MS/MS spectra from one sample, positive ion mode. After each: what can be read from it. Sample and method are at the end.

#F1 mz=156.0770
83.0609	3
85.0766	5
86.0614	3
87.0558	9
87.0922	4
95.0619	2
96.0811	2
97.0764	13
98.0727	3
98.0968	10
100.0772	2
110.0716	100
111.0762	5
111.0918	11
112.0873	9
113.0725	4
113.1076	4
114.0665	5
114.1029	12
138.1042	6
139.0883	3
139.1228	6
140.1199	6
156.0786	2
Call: [M+H]+ of C6H9N3O2; best candidate, uncertain: histidine, NC(Cc1c[nH]cn1)C(=O)O. Observed at 6.4 min.
Annotated peaks: m/z 156.0786 C6H10N3O2+ (precursor); m/z 114.0665 C4H8N3O+ (loss of C2H2O); m/z 112.0873 C5H10N3+ (loss of CO2); m/z 110.0716 C5H8N3+ (loss of CH2O2); m/z 97.0764 C5H9N2+ (loss of CHNO2); m/z 87.0558 C3H7N2O+ (loss of C3H3NO); m/z 85.0766 C4H9N2+ (loss of C2HNO2)
Structure candidates for C6H9N3O2 [M+H]+, most likely first: histidine, NC(Cc1c[nH]cn1)C(=O)O, p=0.54; none of these, p=0.46

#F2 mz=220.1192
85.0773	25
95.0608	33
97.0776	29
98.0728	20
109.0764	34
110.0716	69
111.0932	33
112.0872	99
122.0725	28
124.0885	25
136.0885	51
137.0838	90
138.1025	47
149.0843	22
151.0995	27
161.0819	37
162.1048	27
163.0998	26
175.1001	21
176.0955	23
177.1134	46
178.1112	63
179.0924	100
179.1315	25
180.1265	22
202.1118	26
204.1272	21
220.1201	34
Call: Best ion formula, uncertain: C10H14N5O+. Observed at 6.4 min.
Annotated peaks: m/z 220.1201 C10H14N5O+ (precursor); m/z 179.0924 C8H11N4O+ (loss of C2H3N); m/z 161.0819 C8H9N4+ (loss of C2H5NO); m/z 138.1025 C7H12N3+ (loss of C3H2N2O); m/z 137.0838 C8H11NO+•; m/z 122.0725 C6H8N3+ (loss of C4H6N2O); m/z 112.0872 C5H10N3+; m/z 110.0716 C5H8N3+; m/z 109.0764 C6H9N2+; m/z 95.0608 C5H7N2+

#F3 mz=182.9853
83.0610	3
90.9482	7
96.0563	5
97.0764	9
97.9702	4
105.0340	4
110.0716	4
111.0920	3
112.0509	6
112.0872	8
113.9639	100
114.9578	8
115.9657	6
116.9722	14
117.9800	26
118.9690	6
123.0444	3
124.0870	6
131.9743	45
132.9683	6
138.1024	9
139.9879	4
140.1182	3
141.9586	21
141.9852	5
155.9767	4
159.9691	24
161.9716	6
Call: Likely inorganic or metal-containing ion. Observed at 6.4 min.

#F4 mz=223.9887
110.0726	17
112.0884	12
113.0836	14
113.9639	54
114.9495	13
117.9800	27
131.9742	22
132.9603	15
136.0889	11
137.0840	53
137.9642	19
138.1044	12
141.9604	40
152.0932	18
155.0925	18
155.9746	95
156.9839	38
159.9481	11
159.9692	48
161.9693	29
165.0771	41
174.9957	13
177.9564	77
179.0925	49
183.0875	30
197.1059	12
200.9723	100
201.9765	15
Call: Likely inorganic or metal-containing ion. This scan alone may not settle the call. Observed at 6.4 min.

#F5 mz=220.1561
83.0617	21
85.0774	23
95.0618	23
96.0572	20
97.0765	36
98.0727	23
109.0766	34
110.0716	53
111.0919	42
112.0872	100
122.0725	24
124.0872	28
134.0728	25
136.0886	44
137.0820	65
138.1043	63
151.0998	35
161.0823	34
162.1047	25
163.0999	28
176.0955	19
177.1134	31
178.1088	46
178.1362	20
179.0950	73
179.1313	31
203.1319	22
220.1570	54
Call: Best ion formula, uncertain: C11H18N5+. Observed at 6.5 min.

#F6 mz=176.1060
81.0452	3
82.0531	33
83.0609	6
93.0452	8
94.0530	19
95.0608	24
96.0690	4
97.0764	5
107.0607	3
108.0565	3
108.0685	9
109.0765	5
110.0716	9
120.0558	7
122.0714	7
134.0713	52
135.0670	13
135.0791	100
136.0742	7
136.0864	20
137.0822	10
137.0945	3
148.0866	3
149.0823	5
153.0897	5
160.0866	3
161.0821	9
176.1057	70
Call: Small ions: 137.0822 C6H9N4+, 135.0670 C6H7N4+, 134.0713 C7H8N3+, 122.0714 C6H8N3+, 120.0558 C6H6N3+, 110.0716 C5H8N3+. Observed at 6.5 min.

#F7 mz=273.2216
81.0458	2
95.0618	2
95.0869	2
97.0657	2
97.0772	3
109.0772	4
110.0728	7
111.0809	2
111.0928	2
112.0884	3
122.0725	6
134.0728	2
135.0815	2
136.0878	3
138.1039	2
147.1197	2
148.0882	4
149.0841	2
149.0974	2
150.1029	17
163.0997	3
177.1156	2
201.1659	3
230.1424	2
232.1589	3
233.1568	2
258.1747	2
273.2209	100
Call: Best ion formula, uncertain: C19H29O+. This scan alone may not settle the call. Observed at 6.5 min.

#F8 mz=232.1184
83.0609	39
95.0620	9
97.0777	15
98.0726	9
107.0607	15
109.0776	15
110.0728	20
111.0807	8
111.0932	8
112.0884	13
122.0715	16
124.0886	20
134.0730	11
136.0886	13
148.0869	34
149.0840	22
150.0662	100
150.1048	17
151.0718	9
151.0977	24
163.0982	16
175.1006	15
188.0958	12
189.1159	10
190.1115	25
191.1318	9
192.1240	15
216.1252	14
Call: Small ions: 163.0982 C8H11N4+, 150.0662 C7H8N3O+, 148.0869 C8H10N3+, 122.0715 C6H8N3+, 111.0807 C7H11O+, 107.0607 C6H7N2+, 83.0609 C4H7N2+. Observed at 6.5 min.

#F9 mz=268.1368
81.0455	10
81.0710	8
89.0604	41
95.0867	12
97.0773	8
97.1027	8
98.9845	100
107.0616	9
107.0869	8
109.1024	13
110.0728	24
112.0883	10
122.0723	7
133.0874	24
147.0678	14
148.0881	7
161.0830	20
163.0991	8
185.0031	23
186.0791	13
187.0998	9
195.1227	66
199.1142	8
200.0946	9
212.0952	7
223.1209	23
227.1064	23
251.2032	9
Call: Small ions: 89.0604 C4H9O2+. Possible markers: 89.0604 (polyethylene glycol unit). Observed at 6.5 min.

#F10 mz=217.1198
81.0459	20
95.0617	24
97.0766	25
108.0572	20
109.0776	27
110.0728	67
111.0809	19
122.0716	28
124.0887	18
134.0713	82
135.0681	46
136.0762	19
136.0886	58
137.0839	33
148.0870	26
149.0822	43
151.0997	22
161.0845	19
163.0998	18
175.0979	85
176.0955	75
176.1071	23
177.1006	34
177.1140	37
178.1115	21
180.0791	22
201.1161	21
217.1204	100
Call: Best ion formula, uncertain: C10H13N6+. This scan alone may not settle the call. Observed at 6.5 min.

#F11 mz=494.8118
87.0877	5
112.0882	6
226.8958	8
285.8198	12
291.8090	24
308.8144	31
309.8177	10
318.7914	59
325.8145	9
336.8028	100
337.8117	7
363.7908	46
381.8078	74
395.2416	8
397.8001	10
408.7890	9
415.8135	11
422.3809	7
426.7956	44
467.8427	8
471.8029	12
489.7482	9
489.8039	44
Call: Likely inorganic or metal-containing ion. Observed at 6.5 min.

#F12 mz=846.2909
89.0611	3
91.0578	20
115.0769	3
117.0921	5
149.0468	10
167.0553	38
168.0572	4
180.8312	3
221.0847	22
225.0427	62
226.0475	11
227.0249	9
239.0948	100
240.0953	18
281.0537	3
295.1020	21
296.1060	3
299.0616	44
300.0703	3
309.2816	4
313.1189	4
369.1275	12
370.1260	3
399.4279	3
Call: Likely siloxane background ion. Observed at 6.5 min.

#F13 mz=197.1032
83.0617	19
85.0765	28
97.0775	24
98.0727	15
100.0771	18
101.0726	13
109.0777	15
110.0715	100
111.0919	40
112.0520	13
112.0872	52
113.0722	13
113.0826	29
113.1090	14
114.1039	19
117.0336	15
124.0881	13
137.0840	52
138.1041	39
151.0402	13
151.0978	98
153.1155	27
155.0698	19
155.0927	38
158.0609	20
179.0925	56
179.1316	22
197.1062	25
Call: C8H13N4O2+; most likely C8H12N4O2 as [M+H]+. No structure assigned. Observed at 6.5 min.
Annotated peaks: m/z 197.1062 C8H13N4O2+ (precursor); m/z 179.0925 C8H11N4O+ (loss of H2O); m/z 155.0927 C6H11N4O+ (loss of C2H2O); m/z 155.0698 C6H9N3O2+•; m/z 151.0978 C7H11N4+ (loss of CH2O2); m/z 124.0881 C6H10N3+ (loss of C2H3NO2); m/z 114.1039 C5H12N3+ (loss of C3HNO2); m/z 113.0826 C4H9N4+ (loss of C4H4O2); m/z 113.0722 C5H9N2O+ (loss of C3H4N2O); m/z 112.0872 C5H10N3+ (loss of C3H3NO2); m/z 111.0919 C6H11N2+ (loss of C2H2N2O2); m/z 110.0715 C5H8N3+ (loss of C3H5NO2); m/z 85.0765 C4H9N2+
Structure candidates for C8H12N4O2 [M+H]+, most likely first: 2-acetamido-3-(1H-imidazol-5-yl)propanamide, CC(=O)NC(Cc1cnc[nH]1)C(N)=O, p=0.09; N-acetyl-2-amino-3-(1H-imidazol-5-yl)propanamide, CC(=O)NC(=O)C(N)Cc1cnc[nH]1, p=0.06; CC(=N)NC(Cc1cnc[nH]1)C(=O)O (in silico), p=0.03; none of these, p=0.82

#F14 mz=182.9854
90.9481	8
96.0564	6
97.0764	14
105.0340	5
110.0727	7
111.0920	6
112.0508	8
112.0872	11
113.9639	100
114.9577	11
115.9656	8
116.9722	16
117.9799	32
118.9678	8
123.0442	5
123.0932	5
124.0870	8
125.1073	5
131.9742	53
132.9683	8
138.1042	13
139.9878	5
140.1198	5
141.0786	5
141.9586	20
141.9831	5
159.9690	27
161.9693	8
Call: Likely inorganic or metal-containing ion. Observed at 6.5 min.

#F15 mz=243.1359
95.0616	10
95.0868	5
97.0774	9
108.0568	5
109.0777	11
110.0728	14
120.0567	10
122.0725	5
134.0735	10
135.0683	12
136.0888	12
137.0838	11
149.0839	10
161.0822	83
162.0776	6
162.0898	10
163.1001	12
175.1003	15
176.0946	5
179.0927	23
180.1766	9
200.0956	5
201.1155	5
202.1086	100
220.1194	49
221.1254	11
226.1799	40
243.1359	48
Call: Composition C12H15N6+; not identified further. Another ion of the same compound would help confirm this. Observed at 6.5 min.

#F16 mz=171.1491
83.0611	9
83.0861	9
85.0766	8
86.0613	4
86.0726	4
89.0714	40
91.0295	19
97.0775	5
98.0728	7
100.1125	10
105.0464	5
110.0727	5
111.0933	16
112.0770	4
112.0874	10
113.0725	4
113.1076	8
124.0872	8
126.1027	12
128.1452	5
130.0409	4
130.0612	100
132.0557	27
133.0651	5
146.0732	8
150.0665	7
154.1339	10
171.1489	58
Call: Best ion formula, uncertain: C9H19N2O+. The call may need more than this one scan. Much of the strong signal is not assigned to this ion. Observed at 6.5 min.

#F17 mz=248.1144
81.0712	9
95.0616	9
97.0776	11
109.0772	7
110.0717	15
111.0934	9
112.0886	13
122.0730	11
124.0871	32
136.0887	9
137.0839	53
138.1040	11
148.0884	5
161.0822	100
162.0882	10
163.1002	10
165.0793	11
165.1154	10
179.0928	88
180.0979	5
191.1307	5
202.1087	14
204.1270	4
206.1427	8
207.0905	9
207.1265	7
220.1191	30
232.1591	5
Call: Losses from the precursor: CO to 220.1191, CH2O2 to 202.1087. Candidate ion formulas, none certain: C11H14N5O2+ (score 0.83, explains 69%). Top candidate: [M+H]+ of C11H13N5O2. Under C11H14N5O2+: peaks explained: 220.1191 C10H14N5O+, 202.1087 C10H12N5+, 179.0928 C8H11N4O+, 161.0822 C8H9N4+, 124.0871 C6H10N3+, 110.0717 C5H8N3+, 109.0772 C6H9N2+, 95.0616 C5H7N2+. Observed at 6.5 min.

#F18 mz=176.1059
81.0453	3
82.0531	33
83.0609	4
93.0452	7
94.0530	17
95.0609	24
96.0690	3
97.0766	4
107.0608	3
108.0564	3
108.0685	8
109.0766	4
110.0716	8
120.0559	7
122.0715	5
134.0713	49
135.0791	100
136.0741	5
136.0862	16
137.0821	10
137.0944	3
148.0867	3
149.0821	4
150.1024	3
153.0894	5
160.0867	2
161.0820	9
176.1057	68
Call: Small ions: 134.0713 C7H8N3+, 120.0559 C6H6N3+, 110.0716 C5H8N3+. Observed at 6.6 min.

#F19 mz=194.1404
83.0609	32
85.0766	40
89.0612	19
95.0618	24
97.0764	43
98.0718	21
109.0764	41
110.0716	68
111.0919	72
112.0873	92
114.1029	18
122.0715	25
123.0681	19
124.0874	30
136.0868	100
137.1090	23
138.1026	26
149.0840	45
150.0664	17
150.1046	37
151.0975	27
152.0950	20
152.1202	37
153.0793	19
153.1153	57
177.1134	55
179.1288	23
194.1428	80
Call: Losses from the precursor: NH3 to 177.1134, C3H6 to 152.0950, C2H7N to 149.0840. Candidate ion formulas, none certain: C9H16N5+ (score 0.77, explains 65%). Top candidate: [M+H]+ of C9H15N5. Under C9H16N5+: assigned ions: 151.0975 C7H11N4+, 138.1026 C7H12N3+, 136.0868 C7H10N3+, 124.0874 C6H10N3+, 122.0715 C6H8N3+, 114.1029 C5H12N3+, 112.0873 C5H10N3+, 111.0919 C6H11N2+, 110.0716 C5H8N3+, 109.0764 C6H9N2+, 98.0718 C4H8N3+, 97.0764 C5H9N2+, 85.0766 C4H9N2+, 83.0609 C4H7N2+. Observed at 6.6 min.

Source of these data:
Organism: Homo sapiens
Mass spectrometer: Q Exactive
Preparation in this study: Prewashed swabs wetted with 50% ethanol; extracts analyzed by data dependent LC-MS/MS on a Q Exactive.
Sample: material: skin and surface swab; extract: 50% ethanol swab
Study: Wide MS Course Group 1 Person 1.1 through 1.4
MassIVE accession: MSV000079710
